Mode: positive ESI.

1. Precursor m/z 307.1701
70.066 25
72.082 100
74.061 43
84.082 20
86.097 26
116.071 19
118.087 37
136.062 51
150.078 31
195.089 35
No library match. No formula scored well. Fragments with one fitting formula: 118.087 C5H12NO2+, 116.071 C5H10NO2+, 86.097 C5H12N+, 84.082 C5H10N+, 74.061 C3H8NO+, 72.082 C4H10N+, 70.066 C4H8N+. Commonly read as 86.097 (leucine or isoleucine immonium), 84.082 (lysine or pipecolate immonium), 70.066 (proline immonium), though other structures fit. It comes off at 456 s.

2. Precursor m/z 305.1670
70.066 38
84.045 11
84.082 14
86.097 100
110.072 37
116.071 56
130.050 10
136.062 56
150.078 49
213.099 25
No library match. No formula scored well. Fragments with one fitting formula: 86.097 C5H12N+, 84.082 C5H10N+, 84.045 C4H6NO+, 70.066 C4H8N+. Commonly read as 86.097 (leucine or isoleucine immonium), 70.066 (proline immonium), though other structures fit. It comes off at 455 s.

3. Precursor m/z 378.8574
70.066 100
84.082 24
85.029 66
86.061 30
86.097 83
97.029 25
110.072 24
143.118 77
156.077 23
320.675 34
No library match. No formula scored well. Fragments with one fitting formula: 156.077 C6H10N3O2+, 110.072 C5H8N3+, 97.029 C5H5O2+, 86.097 C5H12N+, 86.061 C4H8NO+, 85.029 C4H5O2+, 84.082 C5H10N+, 70.066 C4H8N+. Commonly read as 110.072 (histidine immonium), 86.097 (leucine or isoleucine immonium), 84.082 (lysine or pipecolate immonium), though other structures fit. It comes off at 456 s.

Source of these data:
Species: Mus musculus
Acquired on: Q-Exactive
Study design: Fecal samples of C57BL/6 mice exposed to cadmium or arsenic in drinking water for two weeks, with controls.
Run details: material: feces; time: 2 weeks exposure; strain: C57BL/6; medium: drinking water; method: nanoLC Q-Exactive positive DDA
Data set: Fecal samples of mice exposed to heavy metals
